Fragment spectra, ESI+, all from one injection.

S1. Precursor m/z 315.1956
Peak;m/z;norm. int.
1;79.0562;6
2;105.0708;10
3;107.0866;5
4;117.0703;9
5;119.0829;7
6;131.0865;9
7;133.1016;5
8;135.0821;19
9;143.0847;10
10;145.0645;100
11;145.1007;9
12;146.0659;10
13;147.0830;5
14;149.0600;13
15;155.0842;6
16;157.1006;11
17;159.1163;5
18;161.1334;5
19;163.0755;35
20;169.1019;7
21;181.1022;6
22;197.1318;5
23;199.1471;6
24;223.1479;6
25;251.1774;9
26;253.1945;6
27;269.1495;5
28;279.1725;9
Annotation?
[M+H]+ of C20H26O3, probably Kahweol, CC12C=Cc3occc3C1CCC13CC(CCC12)C(O)(CO)C3. (p = 0.76). Elutes at 300 s.
Fragment ions: m/z 253.1945 C19H25+ (loss of CH2O3); m/z 223.1479 C17H19+ (loss of C3H8O3); m/z 197.1318 C15H17+ (loss of C5H10O3); m/z 181.1022 C14H13+ (loss of C6H14O3); m/z 169.1019 C13H13+ (loss of C7H14O3); m/z 163.0755 C10H11O2+ (loss of C10H16O); m/z 161.1334 C12H17+ (loss of C8H10O3); m/z 159.1163 C12H15+ (loss of C8H12O3); m/z 157.1006 C12H13+ (loss of C8H14O3); m/z 149.0600 C9H9O2+ (loss of C11H18O); m/z 145.1007 C11H13+ (loss of C9H14O3); m/z 145.0645 C10H9O+ (loss of C10H18O2); m/z 143.0847 C11H11+ (loss of C9H16O3); m/z 133.1016 C10H13+ (loss of C10H14O3); m/z 131.0865 C10H11+ (loss of C10H16O3); m/z 117.0703 C9H9+ (loss of C11H18O3); m/z 105.0708 C8H9+
Possible structures for C20H26O3 [M+H]+ (probability): Kahweol, CC12C=Cc3occc3C1CCC13CC(CCC12)C(O)(CO)C3: 76%; not listed: 24%

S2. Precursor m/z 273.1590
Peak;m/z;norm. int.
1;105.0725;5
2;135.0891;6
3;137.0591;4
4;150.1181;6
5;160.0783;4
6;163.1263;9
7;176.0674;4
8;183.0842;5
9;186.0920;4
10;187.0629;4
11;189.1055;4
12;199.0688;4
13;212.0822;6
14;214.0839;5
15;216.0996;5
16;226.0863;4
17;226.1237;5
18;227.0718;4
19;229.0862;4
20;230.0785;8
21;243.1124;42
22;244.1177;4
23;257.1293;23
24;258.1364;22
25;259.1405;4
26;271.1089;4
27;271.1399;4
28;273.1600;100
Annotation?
Ion formula probably C16H21N2O2+. (p = 0.55). Elutes at 301 s.
Fragment ions: m/z 273.1600 C16H21N2O2+ precursor; m/z 258.1364 C15H18N2O2+•; m/z 257.1293 C15H17N2O2+ (loss of CH4); m/z 243.1124 C14H15N2O2+ (loss of C2H6); m/z 226.1237 C15H16NO+ (loss of CH5NO); m/z 187.0629 C11H9NO2+•; m/z 186.0920 C12H12NO+ (loss of C4H9NO); m/z 137.0591 C8H9O2+ (loss of C8H12N2)

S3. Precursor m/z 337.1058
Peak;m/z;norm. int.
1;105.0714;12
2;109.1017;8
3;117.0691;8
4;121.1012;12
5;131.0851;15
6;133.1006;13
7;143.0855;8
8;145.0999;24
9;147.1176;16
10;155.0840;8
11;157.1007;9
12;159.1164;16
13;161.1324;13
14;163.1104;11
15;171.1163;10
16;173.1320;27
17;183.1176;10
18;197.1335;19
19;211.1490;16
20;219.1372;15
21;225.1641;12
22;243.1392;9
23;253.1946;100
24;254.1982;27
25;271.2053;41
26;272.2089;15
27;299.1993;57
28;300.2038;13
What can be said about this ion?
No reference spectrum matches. No formula scored well. Fragments with one fitting formula: 171.1163 C13H15+, 159.1164 C12H15+, 157.1007 C12H13+, 147.1176 C11H15+, 143.0855 C11H11+, 133.1006 C10H13+, 131.0851 C10H11+, 121.1012 C9H13+, 109.1017 C8H13+. Elutes at 302 s.

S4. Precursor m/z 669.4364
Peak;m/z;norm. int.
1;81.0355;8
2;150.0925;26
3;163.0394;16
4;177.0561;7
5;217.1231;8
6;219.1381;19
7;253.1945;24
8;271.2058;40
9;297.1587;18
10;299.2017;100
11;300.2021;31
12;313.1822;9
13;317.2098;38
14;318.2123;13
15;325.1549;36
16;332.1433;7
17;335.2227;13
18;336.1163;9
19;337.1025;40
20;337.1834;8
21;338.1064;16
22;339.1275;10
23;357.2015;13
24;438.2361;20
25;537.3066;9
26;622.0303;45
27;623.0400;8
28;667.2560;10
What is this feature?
Ion formula C40H61O8+; adduct and structure open. Elutes at 306 s.

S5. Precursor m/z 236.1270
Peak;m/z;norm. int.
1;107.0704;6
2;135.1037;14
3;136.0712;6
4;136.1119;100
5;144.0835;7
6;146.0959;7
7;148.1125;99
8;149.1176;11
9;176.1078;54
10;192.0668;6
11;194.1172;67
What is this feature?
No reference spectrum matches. Tentative formulas, best first: C13H18NO3+ (score 0.52, explains 86%). Top candidate: [M+H]+ of C13H17NO3. Under C13H18NO3+: fragment formulas: 194.1172 C11H16NO2+, 176.1078 C11H14NO+, 148.1125 C10H14N+, 146.0959 C10H12N+, 136.1119 C9H14N+, 107.0704 C4H11O3+. Neutral losses: C2H2O to 194.1172. Elutes at 309 s.

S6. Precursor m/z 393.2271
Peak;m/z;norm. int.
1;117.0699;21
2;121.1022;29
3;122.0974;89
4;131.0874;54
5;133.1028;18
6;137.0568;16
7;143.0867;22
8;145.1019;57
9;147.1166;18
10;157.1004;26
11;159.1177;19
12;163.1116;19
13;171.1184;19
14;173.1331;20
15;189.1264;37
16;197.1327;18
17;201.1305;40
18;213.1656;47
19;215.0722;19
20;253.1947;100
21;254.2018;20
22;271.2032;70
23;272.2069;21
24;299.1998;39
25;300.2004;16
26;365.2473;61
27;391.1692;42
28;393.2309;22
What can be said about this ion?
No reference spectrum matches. No formula scored well. Fragments with one fitting formula: 173.1331 C13H17+, 163.1116 C11H15O+, 147.1166 C11H15+, 145.1019 C11H13+, 117.0699 C9H9+. Elutes at 312 s.

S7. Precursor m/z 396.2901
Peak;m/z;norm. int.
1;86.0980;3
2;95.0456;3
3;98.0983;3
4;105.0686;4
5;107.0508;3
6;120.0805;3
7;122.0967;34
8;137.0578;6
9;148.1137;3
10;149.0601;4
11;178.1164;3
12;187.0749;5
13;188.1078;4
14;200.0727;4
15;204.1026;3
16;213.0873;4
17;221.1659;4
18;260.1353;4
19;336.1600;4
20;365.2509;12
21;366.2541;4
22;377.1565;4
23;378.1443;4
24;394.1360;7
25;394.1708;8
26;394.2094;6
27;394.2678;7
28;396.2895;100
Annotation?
Ion formula probably C26H38NO2+. Elutes at 313 s.

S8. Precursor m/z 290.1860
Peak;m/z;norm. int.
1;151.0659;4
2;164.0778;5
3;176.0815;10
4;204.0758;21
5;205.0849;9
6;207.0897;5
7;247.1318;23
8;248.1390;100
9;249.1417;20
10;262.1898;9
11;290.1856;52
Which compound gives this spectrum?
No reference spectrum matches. Tentative formulas, best first: C16H24N3O2+ (score 0.29, explains 40%). Neutral losses: C3H6 to 248.1390. Elutes at 315 s.

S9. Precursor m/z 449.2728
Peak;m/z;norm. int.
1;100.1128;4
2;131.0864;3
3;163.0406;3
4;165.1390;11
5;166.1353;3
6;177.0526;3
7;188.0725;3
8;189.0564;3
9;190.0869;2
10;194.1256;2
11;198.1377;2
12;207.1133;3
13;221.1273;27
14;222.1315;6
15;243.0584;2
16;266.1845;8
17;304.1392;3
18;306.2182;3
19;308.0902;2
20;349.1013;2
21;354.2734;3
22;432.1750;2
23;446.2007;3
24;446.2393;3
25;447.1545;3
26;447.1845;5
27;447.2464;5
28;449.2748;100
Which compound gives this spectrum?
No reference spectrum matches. No formula scored well. Fragments with one fitting formula: 165.1390 C10H17N2+, 100.1128 C6H14N+. Elutes at 320 s.

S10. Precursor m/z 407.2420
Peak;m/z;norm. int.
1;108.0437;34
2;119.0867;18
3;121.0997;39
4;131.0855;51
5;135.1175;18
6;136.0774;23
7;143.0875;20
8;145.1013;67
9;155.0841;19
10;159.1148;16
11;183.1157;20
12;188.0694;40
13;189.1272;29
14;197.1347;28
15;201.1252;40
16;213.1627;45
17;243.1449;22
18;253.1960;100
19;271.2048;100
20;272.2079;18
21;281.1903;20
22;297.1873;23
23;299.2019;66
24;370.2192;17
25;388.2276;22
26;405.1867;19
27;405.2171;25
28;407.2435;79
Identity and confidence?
Ion formula probably C23H35O6+. Elutes at 328 s.

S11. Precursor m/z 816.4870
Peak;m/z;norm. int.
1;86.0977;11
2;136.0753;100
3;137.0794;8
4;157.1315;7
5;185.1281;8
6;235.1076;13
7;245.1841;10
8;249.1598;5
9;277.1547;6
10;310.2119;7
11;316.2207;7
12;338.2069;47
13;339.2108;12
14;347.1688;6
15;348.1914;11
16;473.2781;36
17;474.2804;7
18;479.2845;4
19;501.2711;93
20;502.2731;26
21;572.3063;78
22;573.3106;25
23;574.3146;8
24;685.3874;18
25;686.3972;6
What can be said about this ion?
Ion C41H66N7O10+, likely [M+H]+ of C41H65N7O10; structure open. (p = 0.75). Elutes at 330 s.
Fragment ions: m/z 348.1914 C18H26N3O4+; m/z 338.2069 C17H28N3O4+; m/z 310.2119 C16H28N3O3+; m/z 277.1547 C15H21N2O3+; m/z 249.1598 C14H21N2O2+; m/z 235.1076 C12H15N2O3+; m/z 185.1281 C9H17N2O2+; m/z 136.0753 C8H10NO+

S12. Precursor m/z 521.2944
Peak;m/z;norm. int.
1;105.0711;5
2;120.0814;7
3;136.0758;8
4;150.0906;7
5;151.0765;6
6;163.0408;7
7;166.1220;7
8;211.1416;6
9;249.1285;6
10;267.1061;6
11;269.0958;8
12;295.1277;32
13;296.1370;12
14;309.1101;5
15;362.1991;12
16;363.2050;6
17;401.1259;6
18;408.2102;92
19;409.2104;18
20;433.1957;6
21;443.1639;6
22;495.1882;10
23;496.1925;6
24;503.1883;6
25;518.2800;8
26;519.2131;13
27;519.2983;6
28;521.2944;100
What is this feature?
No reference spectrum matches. No formula scored well. Fragments with one fitting formula: 136.0758 C8H10NO+, 120.0814 C8H10N+. Elutes at 335 s.

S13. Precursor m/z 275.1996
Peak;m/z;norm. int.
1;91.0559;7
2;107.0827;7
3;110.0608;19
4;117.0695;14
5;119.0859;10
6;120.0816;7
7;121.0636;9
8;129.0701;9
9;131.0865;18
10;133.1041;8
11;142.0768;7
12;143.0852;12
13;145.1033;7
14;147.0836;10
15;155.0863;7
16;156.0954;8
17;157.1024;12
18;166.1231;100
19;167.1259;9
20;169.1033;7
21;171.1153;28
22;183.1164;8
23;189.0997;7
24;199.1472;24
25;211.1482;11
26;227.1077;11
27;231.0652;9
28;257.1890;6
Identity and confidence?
Ion formula probably C18H27O2+. Much of the strong signal is not assigned to this ion. Elutes at 338 s.

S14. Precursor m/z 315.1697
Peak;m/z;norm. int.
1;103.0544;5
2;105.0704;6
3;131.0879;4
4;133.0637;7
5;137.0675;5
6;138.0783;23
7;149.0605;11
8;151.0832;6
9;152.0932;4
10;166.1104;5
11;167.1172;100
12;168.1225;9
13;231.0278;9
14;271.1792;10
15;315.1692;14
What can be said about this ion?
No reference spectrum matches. No formula scored well. Fragments with one fitting formula: 105.0704 C8H9+, 103.0544 C8H7+. Elutes at 340 s.

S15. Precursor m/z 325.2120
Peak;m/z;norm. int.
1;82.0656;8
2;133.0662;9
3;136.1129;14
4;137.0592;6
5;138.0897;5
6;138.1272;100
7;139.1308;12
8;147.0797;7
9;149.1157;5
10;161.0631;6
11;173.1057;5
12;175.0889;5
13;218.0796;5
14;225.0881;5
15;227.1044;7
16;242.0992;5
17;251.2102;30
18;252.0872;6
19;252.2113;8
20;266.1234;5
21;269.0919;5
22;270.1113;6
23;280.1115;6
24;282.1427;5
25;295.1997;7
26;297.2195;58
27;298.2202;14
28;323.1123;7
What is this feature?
Ion formula probably C17H29N2O4+. Elutes at 343 s.

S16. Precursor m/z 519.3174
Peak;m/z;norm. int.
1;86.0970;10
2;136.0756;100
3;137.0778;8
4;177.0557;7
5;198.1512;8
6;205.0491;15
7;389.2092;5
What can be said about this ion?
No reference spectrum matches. No formula scored well. Fragments with one fitting formula: 136.0756 C8H10NO+, 86.0970 C5H12N+. Often a marker: 136.0756 (tyrosine immonium); isomers are possible. Elutes at 351 s.

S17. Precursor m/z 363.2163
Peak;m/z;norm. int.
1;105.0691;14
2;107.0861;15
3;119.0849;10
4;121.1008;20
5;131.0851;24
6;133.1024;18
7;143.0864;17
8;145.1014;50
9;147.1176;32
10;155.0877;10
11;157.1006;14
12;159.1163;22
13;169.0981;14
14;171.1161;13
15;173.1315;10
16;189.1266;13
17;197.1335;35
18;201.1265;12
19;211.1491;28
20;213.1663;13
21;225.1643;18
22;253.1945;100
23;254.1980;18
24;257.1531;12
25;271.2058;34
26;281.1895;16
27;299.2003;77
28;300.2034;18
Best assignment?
Ion C21H31O5+, likely [M+H]+ of C21H30O5; structure open. (p = 0.87). Elutes at 353 s.
Fragment ions: m/z 299.2003 C20H27O2+ (loss of CH2O2 + H2O); m/z 281.1895 C20H25O+ (loss of CH6O4); m/z 271.2058 C19H27O+ (loss of C2H4O4); m/z 257.1531 C17H21O2+ (loss of C4H10O3); m/z 253.1945 C19H25+ (loss of C2H6O5); m/z 225.1643 C17H21+ (loss of C4H10O5); m/z 211.1491 C16H19+ (loss of C5H12O5); m/z 197.1335 C15H17+ (loss of C6H14O5); m/z 189.1266 C13H17O+ (loss of C8H14O4); m/z 171.1161 C13H15+ (loss of C8H16O5); m/z 159.1163 C12H15+; m/z 157.1006 C12H13+; m/z 147.1176 C11H15+; m/z 145.1014 C11H13+; m/z 143.0864 C11H11+; m/z 131.0851 C10H11+; m/z 121.1008 C9H13+; m/z 119.0849 C9H11+; m/z 107.0861 C8H11+; m/z 105.0691 C8H9+

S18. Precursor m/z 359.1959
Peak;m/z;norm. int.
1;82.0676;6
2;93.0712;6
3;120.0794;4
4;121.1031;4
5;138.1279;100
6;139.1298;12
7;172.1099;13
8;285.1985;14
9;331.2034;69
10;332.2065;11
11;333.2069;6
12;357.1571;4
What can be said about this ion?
Ion C20H27N2O4+, likely [M+H]+ of C20H26N2O4; structure open. (p = 0.89). Elutes at 358 s.
Fragment ions: m/z 138.1279 C9H16N+

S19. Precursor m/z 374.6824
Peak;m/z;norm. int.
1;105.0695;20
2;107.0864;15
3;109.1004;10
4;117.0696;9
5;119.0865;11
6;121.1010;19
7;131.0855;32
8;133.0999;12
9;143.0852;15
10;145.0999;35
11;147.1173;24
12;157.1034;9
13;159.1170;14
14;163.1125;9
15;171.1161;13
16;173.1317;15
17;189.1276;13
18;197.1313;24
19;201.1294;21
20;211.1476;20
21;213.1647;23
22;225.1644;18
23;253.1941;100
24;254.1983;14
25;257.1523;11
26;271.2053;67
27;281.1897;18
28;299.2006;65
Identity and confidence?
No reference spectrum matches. No formula scored well. Fragments with one fitting formula: 163.1125 C11H15O+, 159.1170 C12H15+, 147.1173 C11H15+, 143.0852 C11H11+, 131.0855 C10H11+, 121.1010 C9H13+, 117.0696 C9H9+, 105.0695 C8H9+. Elutes at 360 s.

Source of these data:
Source given for the study: food metagenome
MS platform: maXis
Preparation in this study: Standard ethanol extraction; C18 reversed-phase UHPLC; Bruker maXis Impact QTOF, positive polarity data-dependent LC-MS/MS.
Sample: method: dilution 1x; material: AA Kenyan coffee beans raw; extract: ethanol
Data set: GFOP - Food - Plate16 fruit/veg
MassIVE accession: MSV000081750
